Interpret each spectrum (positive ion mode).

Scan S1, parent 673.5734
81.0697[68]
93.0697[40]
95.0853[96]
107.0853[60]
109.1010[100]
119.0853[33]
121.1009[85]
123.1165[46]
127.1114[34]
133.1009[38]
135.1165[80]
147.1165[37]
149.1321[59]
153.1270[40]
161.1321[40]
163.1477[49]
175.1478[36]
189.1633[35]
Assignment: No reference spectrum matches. Tentative formulas, best first: C43H77O5+, score 0.56. The first would be C43H76O5 as [M+H]+. If C43H77O5+: assigned ions: 189.1633 C14H21+, 175.1478 C13H19+, 163.1477 C12H19+, 161.1321 C12H17+, 153.1270 C10H17O+, 149.1321 C11H17+, 147.1165 C11H15+, 135.1165 C10H15+, 133.1009 C10H13+, 127.1114 C8H15O+, 123.1165 C9H15+, 121.1009 C9H13+, 119.0853 C9H11+, 109.1010 C8H13+, 107.0853 C8H11+, 95.0853 C7H11+, 93.0697 C7H9+, 81.0697 C6H9+. RT = 477 s

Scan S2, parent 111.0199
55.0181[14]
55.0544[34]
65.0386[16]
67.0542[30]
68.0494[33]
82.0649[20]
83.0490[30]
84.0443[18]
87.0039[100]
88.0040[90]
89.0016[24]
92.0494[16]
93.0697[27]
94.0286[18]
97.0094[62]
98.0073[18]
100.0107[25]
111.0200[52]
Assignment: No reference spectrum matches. Formula: undetermined. Low-mass fragments fit 55.0181 C3H3O+. RT = 476 s

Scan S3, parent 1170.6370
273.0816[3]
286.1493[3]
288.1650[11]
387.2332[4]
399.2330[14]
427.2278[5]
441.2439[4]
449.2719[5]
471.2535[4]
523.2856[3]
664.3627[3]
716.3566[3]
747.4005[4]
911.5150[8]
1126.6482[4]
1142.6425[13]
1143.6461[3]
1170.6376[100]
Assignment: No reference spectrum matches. Formula: undetermined. Neutral losses: CO to 1142.6425, CO2 to 1126.6482. RT = 475 s

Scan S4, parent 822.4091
71.0854[11] "C5H11+"
81.0333[9] "C5H5O+"
97.0282[6] "C5H5O2+"
99.0802[19] "C6H11O+"
109.0282[100] "C6H5O2+"
127.0387[20] "C6H7O3+"
139.0387[6] "C7H7O3+"
169.0491[16] "C8H9O4+"
Assignment: Likely formula C38H60O18 ([M+NH4]+, ion C38H64NO18+). RT = 476 s

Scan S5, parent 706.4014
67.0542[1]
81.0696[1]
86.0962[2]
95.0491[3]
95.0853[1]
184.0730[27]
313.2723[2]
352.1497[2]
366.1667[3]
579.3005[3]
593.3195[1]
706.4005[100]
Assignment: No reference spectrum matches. Formula: undetermined. Low-mass fragments fit 95.0491 C6H7O+, 86.0962 C5H12N+, 67.0542 C5H7+. RT = 474 s

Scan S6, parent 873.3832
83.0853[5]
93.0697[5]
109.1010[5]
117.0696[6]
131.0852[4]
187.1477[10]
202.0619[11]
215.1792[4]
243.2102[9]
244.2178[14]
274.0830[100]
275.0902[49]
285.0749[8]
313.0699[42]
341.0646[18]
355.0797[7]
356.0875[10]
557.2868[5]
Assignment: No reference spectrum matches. Formula: undetermined. Low-mass fragments fit 117.0696 C9H9+, 83.0853 C6H11+. RT = 474 s

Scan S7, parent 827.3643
71.0854[22] "C5H11+"
81.0333[15] "C5H5O+"
97.0282[9] "C5H5O2+"
99.0802[22] "C6H11O+"
109.0282[60] "C6H5O2+"
127.0387[14] "C6H7O3+"
139.0386[5] "C7H7O3+"
169.0490[6] "C8H9O4+"
307.1143[9] "C14H20NaO6+"
367.1352[22] "C16H24NaO8+"
423.1977[8] "C20H32NaO8+"
483.2187[29] "C22H36NaO10+"
484.2224[4]
651.2596[3] "C30H44NaO14+"
711.2814[6] "C32H48NaO16+"
767.3424[17] "C36H56NaO16+ loss of C2H4O2"
768.3461[4]
827.3635[100] "C38H60NaO18+ (precursor)"
Assignment: Likely formula C38H60O18 ([M+Na]+, ion C38H60NaO18+). RT = 477 s

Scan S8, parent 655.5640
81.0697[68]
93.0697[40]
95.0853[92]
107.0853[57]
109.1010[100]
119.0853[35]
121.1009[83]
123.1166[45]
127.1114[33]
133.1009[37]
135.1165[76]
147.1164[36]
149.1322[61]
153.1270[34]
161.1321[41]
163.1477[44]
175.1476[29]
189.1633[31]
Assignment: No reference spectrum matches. Tentative formulas, best first: C43H75O4+, score 0.86. The first would be C43H74O4 as [M+H]+. If C43H75O4+: fragment formulas: 189.1633 C14H21+, 175.1476 C13H19+, 163.1477 C12H19+, 161.1321 C12H17+, 153.1270 C10H17O+, 149.1322 C11H17+, 147.1164 C11H15+, 135.1165 C10H15+, 133.1009 C10H13+, 127.1114 C8H15O+, 123.1166 C9H15+, 121.1009 C9H13+, 119.0853 C9H11+, 109.1010 C8H13+, 107.0853 C8H11+, 95.0853 C7H11+, 93.0697 C7H9+, 81.0697 C6H9+. RT = 477 s

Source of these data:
Mass spectrometer: Q Exactive
Run type: pooled QC
Method: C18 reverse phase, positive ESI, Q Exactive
Project: Chemical and Genetic Fungal Diversity
